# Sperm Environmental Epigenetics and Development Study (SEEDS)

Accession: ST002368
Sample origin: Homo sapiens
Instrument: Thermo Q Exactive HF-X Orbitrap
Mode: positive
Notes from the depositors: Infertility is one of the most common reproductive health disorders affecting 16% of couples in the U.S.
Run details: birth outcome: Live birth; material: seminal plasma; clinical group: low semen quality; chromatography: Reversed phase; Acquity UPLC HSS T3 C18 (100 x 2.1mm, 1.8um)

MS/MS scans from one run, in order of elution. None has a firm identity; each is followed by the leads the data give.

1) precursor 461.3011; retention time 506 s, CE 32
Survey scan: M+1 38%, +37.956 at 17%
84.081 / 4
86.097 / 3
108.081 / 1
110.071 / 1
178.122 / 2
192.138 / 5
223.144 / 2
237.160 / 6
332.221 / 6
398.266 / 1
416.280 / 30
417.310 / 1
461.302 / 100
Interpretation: Tentative composition C26H41N2O5+. This scan alone may not settle the call. Estimated probability 0.81.
Peak assignments: 84.081 C5H10N+; 86.097 C5H12N+; 108.081 C7H10N+; 178.122 C11H16NO+; 192.138 C12H18NO+; 223.144 C12H19N2O2+; 237.160 C13H21N2O2+; 416.280 C25H38NO4+; 461.302 C26H41N2O5+ (precursor)

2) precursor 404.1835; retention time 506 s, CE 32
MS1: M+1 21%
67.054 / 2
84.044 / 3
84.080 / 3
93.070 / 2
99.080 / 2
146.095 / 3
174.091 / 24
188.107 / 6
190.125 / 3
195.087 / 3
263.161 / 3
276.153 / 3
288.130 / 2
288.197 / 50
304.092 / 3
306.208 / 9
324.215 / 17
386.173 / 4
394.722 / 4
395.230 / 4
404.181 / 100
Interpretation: Neutral losses: H3PO4 to 306.208. By mass alone: 84.044 C4H6NO+.

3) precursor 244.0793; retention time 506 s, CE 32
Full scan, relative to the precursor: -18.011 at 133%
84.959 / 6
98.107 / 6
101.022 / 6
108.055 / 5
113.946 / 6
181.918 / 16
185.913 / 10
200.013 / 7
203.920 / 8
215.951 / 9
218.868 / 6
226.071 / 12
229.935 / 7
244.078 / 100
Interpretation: Tentative composition C8H15NNaO6+. This scan alone may not settle the call.

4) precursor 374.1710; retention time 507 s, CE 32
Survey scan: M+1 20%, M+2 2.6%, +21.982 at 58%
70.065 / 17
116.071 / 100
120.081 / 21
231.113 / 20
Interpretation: Tentatively O=C1CCC(C(=O)NC(Cc2ccccc2)C(=O)N2CCCC2C(=O)O)N1 or a related isomer (C19H23N3O5, [M+H]+). Estimated probability 0.62.
Peak assignments: 70.065 C4H8N+; 116.071 C5H10NO2+; 120.081 C8H10N+; 231.113 C13H15N2O2+
Possible structures (probability): O=C1CCC(C(=O)NC(Cc2ccccc2)C(=O)N2CCCC2C(=O)O)N1 as [M+H]+, p=0.62; Glu-Phe-Pro, NC(CCC(=O)O)C(=O)NC(Cc1ccccc1)C(=O)N1CCCC1C(=O)O as [M+H-H2O]+, p=0.08; not listed, p=0.30

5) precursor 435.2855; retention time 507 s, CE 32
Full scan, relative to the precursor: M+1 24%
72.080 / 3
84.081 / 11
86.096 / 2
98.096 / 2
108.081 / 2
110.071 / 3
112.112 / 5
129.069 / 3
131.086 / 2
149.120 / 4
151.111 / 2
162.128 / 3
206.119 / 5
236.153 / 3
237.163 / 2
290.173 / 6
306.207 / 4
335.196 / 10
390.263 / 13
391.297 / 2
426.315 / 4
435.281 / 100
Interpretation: Neutral losses: CO2 to 391.297. Formula candidates: C24H39N2O5+ (score 0.66, explains 71%). Assuming C24H39N2O5+: main product ions: 391.297 C23H39N2O3+, 390.263 C23H36NO4+, 335.196 C18H27N2O4+, 306.207 C18H28NO3+, 162.128 C11H16N+, 151.111 C10H15O+, 131.086 C10H11+, 112.112 C7H14N+, 108.081 C7H10N+, 98.096 C6H12N+, 86.096 C5H12N+, 84.081 C5H10N+, 72.080 C4H10N+.

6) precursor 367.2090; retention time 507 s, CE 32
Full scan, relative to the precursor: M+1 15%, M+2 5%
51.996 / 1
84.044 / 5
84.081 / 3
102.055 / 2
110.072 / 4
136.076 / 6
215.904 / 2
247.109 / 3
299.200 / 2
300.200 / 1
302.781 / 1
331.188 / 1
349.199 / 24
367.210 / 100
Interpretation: Neutral losses: H2O to 349.199. Formula candidates: C16H27N6O4+ (score 0.71, explains 67%). Top candidate: [M+H]+ of C16H26N6O4. Assuming C16H27N6O4+: fragments: 349.199 C16H25N6O3+, 331.188 C16H23N6O2+, 136.076 C8H10NO+, 110.072 C5H8N3+, 102.055 C4H8NO2+, 84.081 C5H10N+, 84.044 C4H6NO+.

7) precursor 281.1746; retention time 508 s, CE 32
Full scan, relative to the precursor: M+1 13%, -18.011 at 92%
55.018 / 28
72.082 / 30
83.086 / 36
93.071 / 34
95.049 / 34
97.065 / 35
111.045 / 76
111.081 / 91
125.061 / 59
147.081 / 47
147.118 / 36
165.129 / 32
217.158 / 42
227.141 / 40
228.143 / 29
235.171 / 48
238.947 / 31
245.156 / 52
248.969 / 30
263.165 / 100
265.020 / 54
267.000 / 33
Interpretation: The ion is C16H25O4+.

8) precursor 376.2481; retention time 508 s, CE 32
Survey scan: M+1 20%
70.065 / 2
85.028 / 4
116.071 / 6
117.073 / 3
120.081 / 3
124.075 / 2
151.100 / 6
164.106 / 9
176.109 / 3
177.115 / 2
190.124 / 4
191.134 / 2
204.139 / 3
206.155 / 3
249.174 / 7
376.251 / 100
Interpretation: The ion is C22H34NO4+. This scan alone may not settle the call. Estimated probability 0.98.
Peak assignments: 70.065 C4H8N+; 85.028 C4H5O2+; 116.071 C5H10NO2+; 120.081 C8H10N+; 124.075 C7H10NO+; 151.100 C9H13NO+•; 190.124 C12H16NO+; 204.139 C13H18NO+; 376.251 C22H34NO4+ (precursor)

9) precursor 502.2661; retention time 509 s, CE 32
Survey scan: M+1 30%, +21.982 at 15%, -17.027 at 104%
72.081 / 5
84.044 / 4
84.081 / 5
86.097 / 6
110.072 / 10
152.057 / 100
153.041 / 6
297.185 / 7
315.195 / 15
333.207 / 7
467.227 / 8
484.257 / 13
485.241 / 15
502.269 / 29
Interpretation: Tentative composition C25H36N5O6+. Estimated probability 0.66.
Peak assignments: 72.081 C4H10N+; 84.044 C4H6NO+; 84.081 C5H10N+; 86.097 C5H12N+; 110.072 C5H8N3+; 152.057 C5H6N5O+; 153.041 C5H5N4O2+; 297.185 C20H25O2+; 315.195 C20H27O3+; 484.257 C25H34N5O5+; 485.241 C25H33N4O6+; 502.269 C25H36N5O6+ (precursor)
Possible structures for C25H35N5O6 [M+H]+ (probability): O=C(CCCC=CCC1C(=O)CC(O)C1C=CC(O)CCCCCO)Nc1nc2[nH]cnc2c(=O)[nH]1 (in silico), p=0.12; not listed, p=0.88

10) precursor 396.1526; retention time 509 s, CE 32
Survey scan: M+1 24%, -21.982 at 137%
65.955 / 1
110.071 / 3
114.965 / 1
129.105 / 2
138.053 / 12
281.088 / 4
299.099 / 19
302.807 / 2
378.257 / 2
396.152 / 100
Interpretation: The ion is C19H23N3NaO5+. Another ion of the same compound would help confirm this.

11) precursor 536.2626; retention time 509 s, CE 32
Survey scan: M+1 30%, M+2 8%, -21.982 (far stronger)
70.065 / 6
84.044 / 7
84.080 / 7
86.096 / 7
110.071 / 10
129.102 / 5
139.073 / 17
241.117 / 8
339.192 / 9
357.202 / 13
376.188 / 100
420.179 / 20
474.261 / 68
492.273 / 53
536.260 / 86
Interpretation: Tentative composition C29H39NNaO7+. Another ion of the same compound would help confirm this. Estimated probability 0.79.
Peak assignments: 70.065 C4H8N+; 84.044 C4H6NO+; 84.080 C5H10N+; 86.096 C5H12N+; 139.073 C6H12NaO2+; 376.188 C22H27NNaO3+; 420.179 C23H27NNaO5+; 474.261 C28H37NNaO4+; 492.273 C28H39NNaO5+; 536.260 C29H39NNaO7+ (precursor)

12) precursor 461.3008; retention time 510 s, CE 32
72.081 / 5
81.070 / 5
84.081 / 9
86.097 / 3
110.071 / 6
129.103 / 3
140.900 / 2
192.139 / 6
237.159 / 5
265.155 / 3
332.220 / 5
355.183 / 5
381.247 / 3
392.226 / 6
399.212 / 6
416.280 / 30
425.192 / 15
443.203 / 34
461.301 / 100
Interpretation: Tentative composition C26H41N2O5+. This scan alone may not settle the call. The spectrum may be mixed.

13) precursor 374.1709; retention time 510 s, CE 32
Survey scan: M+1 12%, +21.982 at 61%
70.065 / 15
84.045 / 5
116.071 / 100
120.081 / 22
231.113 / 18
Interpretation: Tentatively O=C1CCC(C(=O)NC(Cc2ccccc2)C(=O)N2CCCC2C(=O)O)N1 or a related isomer (C19H23N3O5, [M+H]+). Estimated probability 0.62.
Peak assignments: 70.065 C4H8N+; 84.045 C4H6NO+; 116.071 C5H10NO2+; 120.081 C8H10N+; 231.113 C13H15N2O2+
Possible structures (probability): O=C1CCC(C(=O)NC(Cc2ccccc2)C(=O)N2CCCC2C(=O)O)N1 as [M+H]+, p=0.62; Glu-Phe-Pro, NC(CCC(=O)O)C(=O)NC(Cc1ccccc1)C(=O)N1CCCC1C(=O)O as [M+H-H2O]+, p=0.08; not listed, p=0.30

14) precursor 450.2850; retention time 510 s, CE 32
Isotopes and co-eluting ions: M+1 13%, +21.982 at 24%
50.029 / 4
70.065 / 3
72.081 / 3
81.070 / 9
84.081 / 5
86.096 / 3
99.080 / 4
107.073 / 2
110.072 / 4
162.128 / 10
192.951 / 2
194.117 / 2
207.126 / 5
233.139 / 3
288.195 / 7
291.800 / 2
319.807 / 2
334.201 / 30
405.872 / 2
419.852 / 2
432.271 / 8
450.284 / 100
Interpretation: Tentative composition C25H40NO6+. Estimated probability 0.83.
Peak assignments: 70.065 C4H8N+; 72.081 C4H10N+; 81.070 C6H9+; 84.081 C5H10N+; 86.096 C5H12N+; 99.080 C6H11O+; 162.128 C11H16N+; 194.117 C11H16NO2+; 207.126 C12H17NO2+•; 233.139 C11H21O5+; 334.201 C19H28NO4+; 450.284 C25H40NO6+ (precursor)

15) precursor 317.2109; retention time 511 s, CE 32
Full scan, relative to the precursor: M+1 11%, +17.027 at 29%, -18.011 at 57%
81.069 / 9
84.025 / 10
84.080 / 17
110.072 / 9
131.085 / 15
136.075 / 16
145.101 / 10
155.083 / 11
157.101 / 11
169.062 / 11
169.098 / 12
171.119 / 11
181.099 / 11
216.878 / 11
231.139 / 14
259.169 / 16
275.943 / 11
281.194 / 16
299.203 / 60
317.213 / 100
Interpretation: By mass alone: 157.101 C12H13+, 145.101 C11H13+, 110.072 C5H8N3+, 84.080 C5H10N+.
